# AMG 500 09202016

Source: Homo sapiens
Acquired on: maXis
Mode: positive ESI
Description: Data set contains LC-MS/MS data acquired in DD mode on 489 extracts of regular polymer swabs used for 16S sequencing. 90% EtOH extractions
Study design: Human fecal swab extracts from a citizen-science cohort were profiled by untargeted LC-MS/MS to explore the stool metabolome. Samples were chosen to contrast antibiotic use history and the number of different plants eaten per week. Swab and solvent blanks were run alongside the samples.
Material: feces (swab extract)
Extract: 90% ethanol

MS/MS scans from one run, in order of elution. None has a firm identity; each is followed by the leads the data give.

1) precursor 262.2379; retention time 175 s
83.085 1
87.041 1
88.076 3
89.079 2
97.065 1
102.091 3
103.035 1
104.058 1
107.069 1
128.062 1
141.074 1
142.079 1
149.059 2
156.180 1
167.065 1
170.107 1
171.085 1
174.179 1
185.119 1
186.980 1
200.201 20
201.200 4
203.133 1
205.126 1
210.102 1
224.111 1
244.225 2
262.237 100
Ion C14H32NO3+, likely [M+H]+ of C14H31NO3; structure open. A better scan would help confirm this. (p = 0.76).
Peaks: 83.085 C6H11+ loss of C8H21NO3 | 88.076 C4H10NO+ loss of C10H22O2 | 102.091 C5H12NO+ loss of C9H20O2 | 200.201 C12H26NO+ loss of C2H6O2 | 262.237 C14H32NO3+ (precursor)

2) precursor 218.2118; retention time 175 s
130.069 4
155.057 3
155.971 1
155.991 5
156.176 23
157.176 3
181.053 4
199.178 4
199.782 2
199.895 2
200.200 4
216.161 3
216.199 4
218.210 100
Composition C12H28NO2+; not identified further. A better scan would help confirm this.

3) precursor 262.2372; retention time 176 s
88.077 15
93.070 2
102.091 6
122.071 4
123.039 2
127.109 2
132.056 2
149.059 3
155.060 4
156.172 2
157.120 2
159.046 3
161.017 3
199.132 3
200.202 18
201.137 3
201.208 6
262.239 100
Ion C14H32NO3+, likely [M+H]+ of C14H31NO3; structure open. A better scan would help confirm this. (p = 0.76).
Peaks: 88.077 C4H10NO+ loss of C10H22O2 | 93.070 C7H9+ loss of C7H23NO3 | 102.091 C5H12NO+ loss of C9H20O2 | 200.202 C12H26NO+ loss of C2H6O2 | 262.239 C14H32NO3+ (precursor)

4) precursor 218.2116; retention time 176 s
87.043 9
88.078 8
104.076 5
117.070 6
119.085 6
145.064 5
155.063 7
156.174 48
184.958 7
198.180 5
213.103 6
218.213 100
By mass alone: 156.174 C10H22N+. Tentative formulas, best first: C12H28NO2+ (score 0.31, explains 37%). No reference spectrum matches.

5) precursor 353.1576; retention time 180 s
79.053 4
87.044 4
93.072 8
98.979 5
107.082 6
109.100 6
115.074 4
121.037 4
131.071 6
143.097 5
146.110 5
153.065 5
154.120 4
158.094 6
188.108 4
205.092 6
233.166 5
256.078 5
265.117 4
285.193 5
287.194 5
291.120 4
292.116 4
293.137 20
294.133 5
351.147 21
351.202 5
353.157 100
Best ion formula, uncertain: C16H26NaO7+.

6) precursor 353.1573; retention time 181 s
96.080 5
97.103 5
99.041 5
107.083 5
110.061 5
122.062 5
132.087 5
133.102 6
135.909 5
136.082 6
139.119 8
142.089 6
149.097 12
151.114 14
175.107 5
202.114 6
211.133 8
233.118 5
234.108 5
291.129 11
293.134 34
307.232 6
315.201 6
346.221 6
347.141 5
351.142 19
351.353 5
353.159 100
Best ion formula, uncertain: C16H26NaO7+.

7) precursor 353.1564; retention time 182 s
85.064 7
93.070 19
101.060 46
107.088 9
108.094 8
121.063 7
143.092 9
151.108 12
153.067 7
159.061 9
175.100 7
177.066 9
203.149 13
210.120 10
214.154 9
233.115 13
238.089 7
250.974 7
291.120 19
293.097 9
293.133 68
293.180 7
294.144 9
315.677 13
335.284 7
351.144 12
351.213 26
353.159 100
Best ion formula, uncertain: C16H26NaO7+. A better scan would help confirm this.

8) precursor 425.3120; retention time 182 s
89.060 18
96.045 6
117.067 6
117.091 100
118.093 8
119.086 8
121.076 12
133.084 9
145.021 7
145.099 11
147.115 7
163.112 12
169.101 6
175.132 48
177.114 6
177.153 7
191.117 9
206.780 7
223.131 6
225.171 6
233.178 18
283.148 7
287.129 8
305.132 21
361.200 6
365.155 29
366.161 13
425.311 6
Likely PPG (7), CC(O)COC(C)COC(C)COC(C)COC(C)COC(C)COC(C)CO (C21H44O8, [M+H]+). (p = 0.82).
Peaks: 89.060 C4H9O2+ (piece *COC(C)CO) | 117.091 C6H13O2+ | 119.086 C9H11+ | 163.112 C11H15O+ | 169.101 C13H13+ | 175.132 C9H19O3+ | 425.311 C21H45O8+ (precursor)
Candidates for C21H44O8 [M+H]+, with the chance of each: 82% PPG (7), CC(O)COC(C)COC(C)COC(C)COC(C)COC(C)COC(C)CO | 18% none of these

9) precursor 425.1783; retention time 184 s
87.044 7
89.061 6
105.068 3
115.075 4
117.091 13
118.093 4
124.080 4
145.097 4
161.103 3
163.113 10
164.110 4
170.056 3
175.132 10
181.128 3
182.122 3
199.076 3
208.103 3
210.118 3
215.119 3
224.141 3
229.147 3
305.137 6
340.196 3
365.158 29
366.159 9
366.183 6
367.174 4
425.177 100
Best ion formula, uncertain: C19H30NaO9+. (p = 0.59).
Peaks: 87.044 C4H7O2+ | 115.075 C6H11O2+ | 117.091 C6H13O2+ | 199.076 C13H11O2+ | 224.141 C13H20O3+• | 305.137 C17H21O5+ loss of C2H9NaO4 | 367.174 C19H27O7+ loss of H3NaO2 | 425.177 C19H30NaO9+ (precursor)

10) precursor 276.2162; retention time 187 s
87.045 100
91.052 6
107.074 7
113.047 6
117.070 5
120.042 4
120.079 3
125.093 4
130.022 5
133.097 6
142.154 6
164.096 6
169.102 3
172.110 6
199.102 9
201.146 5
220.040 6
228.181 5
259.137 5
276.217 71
Formula: undetermined. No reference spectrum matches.

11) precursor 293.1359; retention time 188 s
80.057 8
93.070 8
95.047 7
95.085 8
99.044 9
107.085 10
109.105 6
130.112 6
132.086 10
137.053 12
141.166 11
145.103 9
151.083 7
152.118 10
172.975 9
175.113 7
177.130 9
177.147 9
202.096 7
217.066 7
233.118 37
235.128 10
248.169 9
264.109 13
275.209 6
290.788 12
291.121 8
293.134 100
Best ion formula, uncertain: C14H22NaO5+.

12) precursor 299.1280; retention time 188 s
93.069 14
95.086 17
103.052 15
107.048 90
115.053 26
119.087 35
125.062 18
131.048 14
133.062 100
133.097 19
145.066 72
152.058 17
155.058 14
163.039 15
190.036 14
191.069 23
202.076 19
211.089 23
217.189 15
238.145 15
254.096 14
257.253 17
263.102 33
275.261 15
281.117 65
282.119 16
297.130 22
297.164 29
Composition C18H19O4+; not identified further.

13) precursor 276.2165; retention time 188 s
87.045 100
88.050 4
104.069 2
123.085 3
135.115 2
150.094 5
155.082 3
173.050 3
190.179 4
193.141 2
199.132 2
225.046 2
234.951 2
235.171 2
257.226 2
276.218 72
By mass alone: 87.045 C4H7O2+. Tentative formulas, best first: C14H30NO4+ (score 0.41, explains 39%). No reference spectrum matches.

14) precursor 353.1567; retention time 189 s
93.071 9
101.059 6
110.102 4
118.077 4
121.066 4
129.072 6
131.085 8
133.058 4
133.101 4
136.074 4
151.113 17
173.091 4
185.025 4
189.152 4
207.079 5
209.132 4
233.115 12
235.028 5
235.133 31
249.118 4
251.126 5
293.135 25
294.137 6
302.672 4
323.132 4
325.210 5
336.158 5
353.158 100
Best ion formula, uncertain: C16H26NaO7+.

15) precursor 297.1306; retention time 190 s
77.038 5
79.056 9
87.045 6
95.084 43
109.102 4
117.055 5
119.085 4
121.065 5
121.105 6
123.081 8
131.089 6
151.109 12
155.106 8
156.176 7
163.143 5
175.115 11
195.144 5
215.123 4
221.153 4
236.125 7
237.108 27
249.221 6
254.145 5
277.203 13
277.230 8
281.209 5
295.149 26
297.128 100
By mass alone: 155.106 C9H15O2+, 123.081 C8H11O+, 121.065 C8H9O+, 117.055 C5H9O3+, 109.102 C8H13+, 77.038 C6H5+. Formula: undetermined. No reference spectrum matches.

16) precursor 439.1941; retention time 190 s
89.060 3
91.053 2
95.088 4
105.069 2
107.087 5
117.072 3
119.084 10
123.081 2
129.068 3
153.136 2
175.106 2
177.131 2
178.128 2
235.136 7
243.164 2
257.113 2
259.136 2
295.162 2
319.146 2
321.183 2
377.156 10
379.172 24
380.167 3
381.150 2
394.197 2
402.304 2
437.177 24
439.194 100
Best ion formula, uncertain: C20H32NaO9+.

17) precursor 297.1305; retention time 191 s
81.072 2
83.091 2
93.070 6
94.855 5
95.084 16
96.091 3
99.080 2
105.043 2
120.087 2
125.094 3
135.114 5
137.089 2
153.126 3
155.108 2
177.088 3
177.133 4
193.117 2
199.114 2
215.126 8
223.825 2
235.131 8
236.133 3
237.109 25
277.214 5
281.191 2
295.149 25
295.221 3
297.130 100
Best ion formula, uncertain: C13H22NaO6+. (p = 0.61).
Peaks: 93.070 C7H9+ | 99.080 C6H11O+ loss of C7H11NaO5 | 125.094 C6H14NaO+ loss of C7H8O5 | 177.088 C9H14NaO2+ loss of C4H8O4 | 215.126 C9H20NaO4+ loss of C4H2O2 | 235.131 C12H20NaO3+ loss of CH2O3 | 237.109 C11H18NaO4+ loss of C2H4O2 | 297.130 C13H22NaO6+ (precursor)
Candidates for C13H22O6 [M+Na]+, with the chance of each: 10% 4,7-diacetyloxyheptyl acetate, CC(=O)OCCCC(CCCOC(C)=O)OC(C)=O | 90% none of these

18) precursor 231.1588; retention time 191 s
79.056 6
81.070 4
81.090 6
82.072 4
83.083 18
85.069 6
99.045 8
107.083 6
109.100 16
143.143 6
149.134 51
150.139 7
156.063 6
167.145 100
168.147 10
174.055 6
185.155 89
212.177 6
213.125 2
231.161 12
Composition C12H23O4+; not identified further. A better scan would help confirm this.

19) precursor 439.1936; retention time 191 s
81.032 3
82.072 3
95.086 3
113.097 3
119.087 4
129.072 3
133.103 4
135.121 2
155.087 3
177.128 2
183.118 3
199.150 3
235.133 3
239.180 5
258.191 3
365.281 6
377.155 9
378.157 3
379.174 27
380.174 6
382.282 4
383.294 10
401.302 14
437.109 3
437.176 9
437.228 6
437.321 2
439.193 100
Best ion formula, uncertain: C20H32NaO9+.
